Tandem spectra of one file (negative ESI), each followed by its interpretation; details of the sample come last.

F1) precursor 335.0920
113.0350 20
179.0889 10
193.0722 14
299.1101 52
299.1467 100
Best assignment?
Best ion formula, uncertain: C15H16ClN4O3-. Much of the strong signal is not assigned to this ion. tR 2.2 min. CE 57.

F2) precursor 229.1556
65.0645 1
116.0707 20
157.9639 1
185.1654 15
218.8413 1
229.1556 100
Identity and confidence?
Losses from the precursor: CO2 to 185.1654. C11H21N2O3-; most likely C11H22N2O3 as [M-H]-. No structure assigned. Estimated probability 0.89. tR 2.2 min. CE 57.
Ranked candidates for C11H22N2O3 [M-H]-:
  Leucylvaline, CC(C)CC(N)C(=O)NC(C(=O)O)C(C)C 28%
  H-Ile-Val-OH, CCC(C)C(N)C(=O)NC(C(=O)O)C(C)C 6%
  2-(2-aminohexanoylamino)-3-methylbutanoic acid, CCCCC(N)C(=O)NC(C(=O)O)C(C)C 4%
  not listed 62%

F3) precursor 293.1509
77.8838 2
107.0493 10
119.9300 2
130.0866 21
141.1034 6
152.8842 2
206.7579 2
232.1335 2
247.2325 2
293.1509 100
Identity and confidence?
[M-H]- of C15H22N2O4; a weak lead is H-Tyr-Leu-OH, CC(C)CC(NC(=O)C(N)Cc1ccc(O)cc1)C(=O)O or something close to it. Estimated probability 0.52. tR 2.2 min. CE 57.
Ranked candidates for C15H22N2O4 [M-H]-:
  H-Tyr-Leu-OH, CC(C)CC(NC(=O)C(N)Cc1ccc(O)cc1)C(=O)O 52%
  H-Tyr-Ile-OH, CCC(C)C(NC(=O)C(N)Cc1ccc(O)cc1)C(=O)O 34%
  not listed 14%

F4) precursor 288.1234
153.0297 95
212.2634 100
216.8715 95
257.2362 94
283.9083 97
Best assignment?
Composition C11H19ClN5O2-; not identified further. Another ion of the same compound would help confirm this. Much of the strong signal is not assigned to this ion. tR 2.2 min. CE 57.

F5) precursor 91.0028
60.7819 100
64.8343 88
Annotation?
Likely inorganic or metal-containing ion. This scan alone may not settle the call. Estimated probability 0.69. tR 2.3 min. CE 57.

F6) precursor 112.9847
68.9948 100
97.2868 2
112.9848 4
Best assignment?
Losses from the precursor: CO2 to 68.9948. Likely Trifluoroacetic acid, O=C(O)C(F)(F)F (C2HF3O2, [M-H]-). Class: Carboxylic acids and derivatives. This scan alone may not settle the call. Estimated probability 0.78. tR 2.3 min. CE 57.
Ranked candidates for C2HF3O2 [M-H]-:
  Trifluoroacetic acid, O=C(O)C(F)(F)F 78%
  not listed 22%

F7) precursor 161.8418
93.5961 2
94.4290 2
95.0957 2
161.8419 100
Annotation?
Likely inorganic or metal-containing ion. This scan alone may not settle the call. Estimated probability 0.78. tR 2.3 min. CE 57.

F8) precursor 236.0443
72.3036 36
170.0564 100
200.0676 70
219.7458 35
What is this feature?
Losses from the precursor: HCl to 200.0676. Best ion formula, uncertain: C7H11ClN3O4-. This scan alone may not settle the call. Estimated probability 0.82. tR 2.3 min. CE 57.

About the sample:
Instrument: Thermo Q Exactive HF hybrid Orbitrap
Study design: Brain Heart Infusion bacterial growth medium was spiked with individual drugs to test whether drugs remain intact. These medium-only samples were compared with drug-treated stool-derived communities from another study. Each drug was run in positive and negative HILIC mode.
This injection: medium: Brain Heart Infusion; run type: medium control; treatment: Zolmitriptan; dose: 20 µM; material: bacterial growth medium
Project: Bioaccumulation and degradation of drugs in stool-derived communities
